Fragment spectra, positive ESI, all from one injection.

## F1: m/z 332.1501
67.0547,38|81.0702,51 = C6H9+|93.0700,38|95.0857,72 = C7H11+|105.0702,67 = C8H9+|
107.0495,180 = C7H7O+|107.0859,44 = C8H11+|109.1015,39|121.1017,64 = C9H13+|123.0445,168 = C7H7O2+|
133.0653,999 = C9H9O+|134.0686,104|135.1173,41 = C10H15+|145.0652,66 = C10H9O+|149.0603,182 = C9H9O2+|
165.0551,140 = C9H9O3+|166.0868,39|180.1026,57 = C10H14NO2+|209.1053,200 = C11H15NO3+•|210.1134,137 = C11H16NO3+|
279.1024,144 = C18H15O3+|280.1058,40|291.1347,93|297.1128,438 = C18H17O4+|298.1163,111|
301.1555,58|315.1227,242|316.1275,56
Assignment: Ion C18H22NO5+, likely [M+NH4]+ of C18H18O5; structure open. Class: Furanoid lignans. Observed at 3.3 min.
Candidates for C18H18O5 [M+NH4]+, with the chance of each: 5-Hydroxyenterolactone, O=C1OCC(Cc2cccc(O)c2)C1Cc1cc(O)cc(O)c1 0.16; 4-Hydroxyenterolactone, O=C1OCC(Cc2cccc(O)c2)C1Cc1ccc(O)c(O)c1 0.09; 2-Hydroxyenterolactone, O=C1OCC(Cc2cccc(O)c2)C1Cc1cccc(O)c1O 0.04; not listed 0.71

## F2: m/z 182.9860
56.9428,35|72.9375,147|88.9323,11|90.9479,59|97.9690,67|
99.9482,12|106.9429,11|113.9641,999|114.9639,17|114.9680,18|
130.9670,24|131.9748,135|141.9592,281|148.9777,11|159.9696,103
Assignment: Likely inorganic or metal-containing ion. Observed at 3.3 min.

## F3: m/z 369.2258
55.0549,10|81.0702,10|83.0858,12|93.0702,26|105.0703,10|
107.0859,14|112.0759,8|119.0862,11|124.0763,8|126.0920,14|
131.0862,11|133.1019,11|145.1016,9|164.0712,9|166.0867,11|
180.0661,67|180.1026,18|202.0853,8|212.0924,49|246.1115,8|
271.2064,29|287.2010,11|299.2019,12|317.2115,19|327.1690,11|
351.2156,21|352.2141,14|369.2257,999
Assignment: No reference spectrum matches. Formula: undetermined. Mass differences fit H2O to 351.2156. Low-mass fragments fit 145.1016 C11H13+, 133.1019 C10H13+, 131.0862 C10H11+, 126.0920 C7H12NO+, 124.0763 C7H10NO+, 119.0862 C9H11+, 112.0759 C6H10NO+, 107.0859 C8H11+, 105.0703 C8H9+, 93.0702 C7H9+, 83.0858 C6H11+, 81.0702 C6H9+, 55.0549 C4H7+. Observed at 3.3 min.

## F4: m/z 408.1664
137.0605,10|170.0604,28|180.1024,68 = C10H14NO2+|206.0818,11|253.0864,16|
271.0969,67 = C16H15O4+|272.1004,13|281.0813,92 = C17H13O4+|282.0850,18|282.1338,20|
283.0975,18|285.1124,15|298.0841,16|313.1076,538 = C18H17O5+|314.1109,121|
355.1182,999 = C20H19O6+|356.1216,260|357.1239,21|373.1288,149 = C20H21O7+|374.1320,40
Assignment: [M+NH4]+ of C20H22O8; best candidate, uncertain: COc1cc(CCC(=O)O)cc(-c2cc(CCC(=O)O)cc(OC)c2O)c1O. Observed at 3.3 min.
Candidates for C20H22O8 [M+NH4]+, with the chance of each: COc1cc(CCC(=O)O)cc(-c2cc(CCC(=O)O)cc(OC)c2O)c1O 0.64; not listed 0.36

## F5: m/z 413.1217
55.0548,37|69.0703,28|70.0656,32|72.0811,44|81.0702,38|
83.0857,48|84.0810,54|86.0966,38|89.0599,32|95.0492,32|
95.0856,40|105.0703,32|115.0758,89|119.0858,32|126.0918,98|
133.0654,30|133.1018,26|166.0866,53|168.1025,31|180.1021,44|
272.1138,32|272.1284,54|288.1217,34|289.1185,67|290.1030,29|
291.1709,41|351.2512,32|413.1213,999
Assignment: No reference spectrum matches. Formula: undetermined. Low-mass fragments fit 168.1025 C9H14NO2+, 133.1018 C10H13+, 126.0918 C7H12NO+, 119.0858 C9H11+, 115.0758 C6H11O2+, 105.0703 C8H9+, 95.0856 C7H11+, 95.0492 C6H7O+, 89.0599 C4H9O2+, 86.0966 C5H12N+, 84.0810 C5H10N+, 83.0857 C6H11+, 81.0702 C6H9+, 72.0811 C4H10N+, 70.0656 C4H8N+, 69.0703 C5H9+, 55.0548 C4H7+. Commonly read as 89.0599 (polyethylene glycol unit), 86.0966 (leucine or isoleucine immonium), 84.0810 (lysine or pipecolate immonium), though other structures fit. Observed at 3.3 min.

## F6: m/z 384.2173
55.0549,215 = C4H7+|70.0657,36 = C4H8N+|81.0702,47 = C6H9+|83.0494,37 = C5H7O+|83.0858,234 = C6H11+|
86.0967,34|93.0700,54 = C7H9+|95.0858,31|101.0600,188 = C5H9O2+|107.0860,32|
114.0555,92 = C5H8NO2+|114.0918,61 = C6H12NO+|119.0862,33|126.0918,892 = C7H12NO+|127.0952,79|
132.1025,216 = C6H14NO2+|133.1018,31|142.0504,148 = C6H8NO3+|145.1019,34|180.1025,233 = C10H14NO2+|
260.0902,31|260.1289,38 = C15H18NO3+|266.1544,180 = C18H20NO+|267.1584,39|284.1648,159 = C18H22NO2+|
339.1358,50|366.2282,35|384.2180,999 = C23H30NO4+ (precursor)
Assignment: Tentative composition C23H30NO4+. Observed at 3.3 min.

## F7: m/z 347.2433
67.0547,200 = C5H7+|71.0496,197 = C4H7O+|81.0702,265 = C6H9+|83.0858,257 = C6H11+|93.0701,269 = C7H9+|
95.0857,299 = C7H11+|107.0495,258 = C7H7O+|107.0858,284 = C8H11+|109.0651,194 = C7H9O+|109.1016,237 = C8H13+|
119.0860,232 = C9H11+|121.1017,316 = C9H13+|123.0810,191 = C8H11O+|125.0966,261 = C8H13O+|131.0861,177 = C10H11+|
133.1017,219 = C10H13+|145.1018,179 = C11H13+|180.1024,439|222.1130,427|224.0922,732|
224.1286,620|275.2012,883 = C18H27O2+|276.2044,257|277.0865,368|293.2119,513 = C18H29O3+|
295.0971,999|296.1003,185|313.1078,280
Assignment: Ion C18H35O6+, likely [M+H]+ of C18H34O6; structure open. Observed at 3.3 min.

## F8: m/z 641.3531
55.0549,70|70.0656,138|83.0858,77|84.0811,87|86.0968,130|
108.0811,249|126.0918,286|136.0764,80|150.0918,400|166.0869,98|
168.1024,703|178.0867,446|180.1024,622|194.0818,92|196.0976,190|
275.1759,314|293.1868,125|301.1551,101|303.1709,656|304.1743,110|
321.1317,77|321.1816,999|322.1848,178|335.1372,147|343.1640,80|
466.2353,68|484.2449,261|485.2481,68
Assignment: Possibly a dimer of the ion at 321.1816. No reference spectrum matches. Formula: undetermined. Low-mass fragments fit 166.0869 C9H12NO2+, 150.0918 C9H12NO+, 136.0764 C8H10NO+, 126.0918 C7H12NO+, 108.0811 C7H10N+, 86.0968 C5H12N+, 84.0811 C5H10N+, 83.0858 C6H11+, 70.0656 C4H8N+, 55.0549 C4H7+. Observed at 3.3 min.

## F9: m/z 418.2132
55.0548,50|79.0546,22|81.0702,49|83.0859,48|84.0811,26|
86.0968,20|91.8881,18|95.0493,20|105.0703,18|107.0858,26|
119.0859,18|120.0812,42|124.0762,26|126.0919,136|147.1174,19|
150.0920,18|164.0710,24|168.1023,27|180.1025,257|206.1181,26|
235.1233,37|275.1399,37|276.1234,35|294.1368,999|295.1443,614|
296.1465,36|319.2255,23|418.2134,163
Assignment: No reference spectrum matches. Tentative formulas, best first: C25H28N3O3+ (91% of fragment height). Top candidate: [M+H]+ of C25H27N3O3. Assuming C25H28N3O3+: peaks explained: 295.1443 C18H19N2O2+, 180.1025 C10H14NO2+, 126.0919 C7H12NO+, 120.0812 C8H10N+, 83.0859 C6H11+, 81.0702 C6H9+, 55.0548 C4H7+. Observed at 3.3 min.

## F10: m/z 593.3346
55.0549,29|81.0702,24|83.0858,34|108.0810,11|124.0762,23|
126.0918,51 = C7H12NO+|152.0711,12|164.0709,25|166.0868,93 = C9H12NO2+|178.0869,12|
180.1026,82 = C10H14NO2+|271.1447,40 = C16H19N2O2+|272.1480,11|285.1602,86 = C17H21N2O2+|286.1636,14|
301.1554,30|325.1551,17|343.1661,428 = C19H23N2O4+|344.1735,999 = C19H24N2O4+•|345.1797,395|
346.1846,66|468.2503,154 = C26H34N3O5+|469.2556,78|470.2642,51|471.2684,14|
593.3347,111 = C33H45N4O6+ (precursor)
Assignment: Ion C33H45N4O6+, likely [M+H]+ of C33H44N4O6; structure open. Observed at 3.4 min.
Candidates for C33H44N4O6 [M+H]+, with the chance of each: CCC1=C(C)C(=O)NC1CC1=NC(=Cc2[nH]c(CC3NC(=O)C(CC)C3C)c(C)c2CCC(=O)O)C(CCC(=O)O)=C1C (in silico) 0.12; CCC=C(C)C(Cc1[nH]c(C=C2N=C(CC3NC(=O)C(C)=C3CC)C(C)=C2CCC(=O)O)c(CCC(=O)O)c1C)NC=O 0.04; not listed 0.84

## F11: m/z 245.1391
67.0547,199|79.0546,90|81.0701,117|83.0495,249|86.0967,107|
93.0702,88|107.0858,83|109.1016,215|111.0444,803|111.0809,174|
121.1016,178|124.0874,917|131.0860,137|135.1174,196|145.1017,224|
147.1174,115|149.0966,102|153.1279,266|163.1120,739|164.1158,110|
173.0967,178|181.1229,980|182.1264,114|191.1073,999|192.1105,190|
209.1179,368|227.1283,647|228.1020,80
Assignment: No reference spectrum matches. Formula: undetermined. Mass differences fit H2O to 227.1283, 2 H2O to 209.1179, 3 H2O to 191.1073, CH2O2 + H2O to 181.1229. Low-mass fragments fit 153.1279 C10H17O+, 135.1174 C10H15+, 124.0874 C6H10N3+, 121.1016 C9H13+, 111.0809 C7H11O+, 111.0444 C6H7O2+, 109.1016 C8H13+, 107.0858 C8H11+, 93.0702 C7H9+, 86.0967 C5H12N+, 83.0495 C5H7O+, 81.0701 C6H9+, 79.0546 C6H7+, 67.0547 C5H7+. Observed at 3.3 min.

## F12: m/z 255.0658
55.0548,7|81.0702,12|83.0858,9|93.0701,7|95.0493,17|
95.0857,8|105.0702,7|107.0494,24 = C7H7O+|121.0651,8|123.0445,117 = C7H7O2+|
124.0761,5|126.0918,19|135.0446,17 = C8H7O2+|135.0810,6|137.0239,36 = C7H5O3+|
163.0393,58 = C9H7O3+|173.1332,7|182.0972,17|199.0761,42 = C13H11O2+|201.1283,7|
210.0919,8|212.1441,7|219.1384,13|227.0706,17 = C14H11O3+|228.1024,17|
237.0548,6 = C15H9O3+|255.0657,999 = C15H11O4+ (precursor)
Assignment: Tentatively Hispidol, O=C1C(=Cc2ccc(O)cc2)Oc2cc(O)ccc21 or a related isomer (C15H10O4, [M+H]+). Observed at 3.4 min.
Candidates for C15H10O4 [M+H]+, with the chance of each: Hispidol, O=C1C(=Cc2ccc(O)cc2)Oc2cc(O)ccc21 0.15; Daidzein, O=c1c(-c2ccc(O)cc2)coc2cc(O)ccc12 0.03; not listed 0.82

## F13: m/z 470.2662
55.0548,112 = C4H7+|83.0858,136 = C6H11+|84.0892,10|86.0966,12|108.0811,17|
110.0716,16|124.0763,23|126.0918,161 = C7H12NO+|127.0951,12|134.0969,12|
152.0710,18|156.0772,23|166.0867,191 = C9H12NO2+|167.0899,18|178.0868,45 = C10H12NO2+|
180.1024,120 = C10H14NO2+|181.1057,14|194.0820,38|271.1443,15|272.1527,19|
285.1602,53 = C17H21N2O2+|303.1711,35|327.1711,12|344.1737,41|345.1815,999 = C19H25N2O4+|
346.1848,211|347.1872,18|470.2658,553 = C26H36N3O5+ (precursor)
Assignment: Tentative composition C26H36N3O5+. Possibly formed in the source. Observed at 3.3 min.

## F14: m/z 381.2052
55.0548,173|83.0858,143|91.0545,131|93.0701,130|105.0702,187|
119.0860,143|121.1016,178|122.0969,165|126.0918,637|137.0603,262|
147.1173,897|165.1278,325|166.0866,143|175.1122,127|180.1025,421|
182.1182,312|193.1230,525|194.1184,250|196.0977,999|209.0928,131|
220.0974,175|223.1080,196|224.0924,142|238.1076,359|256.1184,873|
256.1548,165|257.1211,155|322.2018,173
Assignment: Likely metal adduct ion. Observed at 3.3 min.

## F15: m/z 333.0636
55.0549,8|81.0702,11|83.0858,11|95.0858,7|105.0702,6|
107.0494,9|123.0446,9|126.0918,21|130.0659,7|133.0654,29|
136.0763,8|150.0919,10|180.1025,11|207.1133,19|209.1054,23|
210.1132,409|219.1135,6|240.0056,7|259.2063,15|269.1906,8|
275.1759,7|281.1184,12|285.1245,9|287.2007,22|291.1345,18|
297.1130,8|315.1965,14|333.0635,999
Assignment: Tentative composition C12H14N4NaO4S+. This scan alone may not settle the call. Observed at 3.4 min.

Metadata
Species: Homo sapiens
Instrument: Q Exactive
Extract: methanol-water (1:1)
Material: feces
Material form: lyophilized
Method: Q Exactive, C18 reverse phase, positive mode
Treatment: vegan diet
Project: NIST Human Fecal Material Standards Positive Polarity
